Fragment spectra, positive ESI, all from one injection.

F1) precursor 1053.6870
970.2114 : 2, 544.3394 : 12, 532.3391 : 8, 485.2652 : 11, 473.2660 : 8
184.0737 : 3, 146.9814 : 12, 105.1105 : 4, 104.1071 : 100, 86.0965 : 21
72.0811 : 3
By mass alone: 104.1071 C5H14NO+, 86.0965 C5H12N+. Possible markers: 104.1071 (choline). No confident formula. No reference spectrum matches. RT = 6.4 min

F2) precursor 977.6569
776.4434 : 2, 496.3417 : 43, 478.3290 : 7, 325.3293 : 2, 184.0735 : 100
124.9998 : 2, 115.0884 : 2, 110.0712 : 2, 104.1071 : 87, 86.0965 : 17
By mass alone: 104.1071 C5H14NO+, 86.0965 C5H12N+. Possible markers: 104.1071 (choline). No confident formula. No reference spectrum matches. RT = 6.7 min

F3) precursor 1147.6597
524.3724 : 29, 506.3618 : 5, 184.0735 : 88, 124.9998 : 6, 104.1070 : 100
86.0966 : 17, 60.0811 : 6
By mass alone: 104.1070 C5H14NO+, 86.0966 C5H12N+, 60.0811 C3H10N+. Possible markers: 104.1070 (choline). No confident formula. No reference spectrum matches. RT = 6.7 min

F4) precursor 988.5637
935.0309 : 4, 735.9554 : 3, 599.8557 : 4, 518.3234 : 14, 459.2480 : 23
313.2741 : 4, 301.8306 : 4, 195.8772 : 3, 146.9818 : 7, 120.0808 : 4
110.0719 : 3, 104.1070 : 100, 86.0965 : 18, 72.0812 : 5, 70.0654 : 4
By mass alone: 104.1070 C5H14NO+, 86.0965 C5H12N+, 72.0812 C4H10N+. Possible markers: 104.1070 (choline), 86.0965 (leucine or isoleucine immonium). No confident formula. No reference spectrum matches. RT = 6.6 min

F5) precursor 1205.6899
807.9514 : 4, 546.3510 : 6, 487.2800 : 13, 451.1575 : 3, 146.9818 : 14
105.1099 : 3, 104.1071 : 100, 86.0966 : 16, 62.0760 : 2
By mass alone: 104.1071 C5H14NO+, 86.0966 C5H12N+. Possible markers: 104.1071 (choline), 86.0966 (leucine or isoleucine immonium). No confident formula. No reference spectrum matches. RT = 6.8 min

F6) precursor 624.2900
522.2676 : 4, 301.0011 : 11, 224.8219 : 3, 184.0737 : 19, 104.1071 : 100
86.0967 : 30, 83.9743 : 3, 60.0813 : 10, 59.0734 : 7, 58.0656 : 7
By mass alone: 104.1071 C5H14NO+, 86.0967 C5H12N+, 60.0813 C3H10N+, 58.0656 C3H8N+. Possible markers: 104.1071 (choline). No confident formula. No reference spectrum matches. RT = 6.8 min

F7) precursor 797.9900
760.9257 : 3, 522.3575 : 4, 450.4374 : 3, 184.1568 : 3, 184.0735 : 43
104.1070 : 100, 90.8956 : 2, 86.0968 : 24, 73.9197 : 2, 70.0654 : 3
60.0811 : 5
By mass alone: 104.1070 C5H14NO+, 86.0968 C5H12N+, 60.0811 C3H10N+. Possible markers: 104.1070 (choline). No confident formula. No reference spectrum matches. RT = 6.3 min

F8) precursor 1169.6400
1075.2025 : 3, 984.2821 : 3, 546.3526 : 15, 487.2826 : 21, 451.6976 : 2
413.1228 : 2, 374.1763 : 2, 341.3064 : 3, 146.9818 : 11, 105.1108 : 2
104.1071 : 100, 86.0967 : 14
By mass alone: 104.1071 C5H14NO+, 86.0967 C5H12N+. Possible markers: 104.1071 (choline). No confident formula. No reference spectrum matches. RT = 6.8 min

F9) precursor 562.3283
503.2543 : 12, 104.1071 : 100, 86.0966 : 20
Mass differences fit C3H9N to 503.2543. A weak lead: LPC 18:0, C26H54NO7P, [M+K]+. RT = 6.7 min

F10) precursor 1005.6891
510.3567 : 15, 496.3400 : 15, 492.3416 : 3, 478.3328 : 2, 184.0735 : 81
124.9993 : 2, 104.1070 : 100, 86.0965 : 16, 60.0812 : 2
By mass alone: 104.1070 C5H14NO+, 86.0965 C5H12N+. Possible markers: 104.1070 (choline). No confident formula. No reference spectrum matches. RT = 6.4 min

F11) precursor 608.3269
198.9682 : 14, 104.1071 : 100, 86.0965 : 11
By mass alone: 104.1071 C5H14NO+, 86.0965 C5H12N+. Possible markers: 104.1071 (choline). No confident formula. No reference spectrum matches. RT = 6.7 min

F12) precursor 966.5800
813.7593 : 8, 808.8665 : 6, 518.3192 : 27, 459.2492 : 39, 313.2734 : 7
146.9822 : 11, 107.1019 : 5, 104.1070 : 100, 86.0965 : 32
By mass alone: 104.1070 C5H14NO+, 86.0965 C5H12N+. Possible markers: 104.1070 (choline), 86.0965 (leucine or isoleucine immonium). No confident formula. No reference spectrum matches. RT = 6.6 min

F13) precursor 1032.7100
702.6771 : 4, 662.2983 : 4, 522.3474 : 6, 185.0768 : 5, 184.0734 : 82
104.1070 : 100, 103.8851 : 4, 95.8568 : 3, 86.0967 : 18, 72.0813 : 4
By mass alone: 104.1070 C5H14NO+, 86.0967 C5H12N+. Possible markers: 104.1070 (choline). No confident formula. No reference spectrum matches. RT = 6.4 min

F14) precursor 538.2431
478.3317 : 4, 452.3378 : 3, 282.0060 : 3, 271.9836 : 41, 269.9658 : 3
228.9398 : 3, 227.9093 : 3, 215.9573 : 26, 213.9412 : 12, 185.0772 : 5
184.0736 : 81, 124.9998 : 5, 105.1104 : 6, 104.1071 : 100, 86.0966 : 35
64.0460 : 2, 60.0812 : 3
By mass alone: 104.1071 C5H14NO+, 86.0966 C5H12N+. Possible markers: 104.1071 (choline). No confident formula. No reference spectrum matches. RT = 6.7 min

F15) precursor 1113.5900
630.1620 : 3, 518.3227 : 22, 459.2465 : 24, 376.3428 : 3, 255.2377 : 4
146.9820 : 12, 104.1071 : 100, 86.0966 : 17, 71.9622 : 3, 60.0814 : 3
By mass alone: 104.1071 C5H14NO+, 86.0966 C5H12N+. Possible markers: 104.1071 (choline), 86.0966 (leucine or isoleucine immonium). No confident formula. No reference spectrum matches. RT = 6.6 min

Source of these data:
Source: Mus musculus
Acquired on: Q Exactive
Sample: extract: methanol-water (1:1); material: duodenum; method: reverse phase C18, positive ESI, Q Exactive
Study: ABX 3D Mouse Plates 1-16
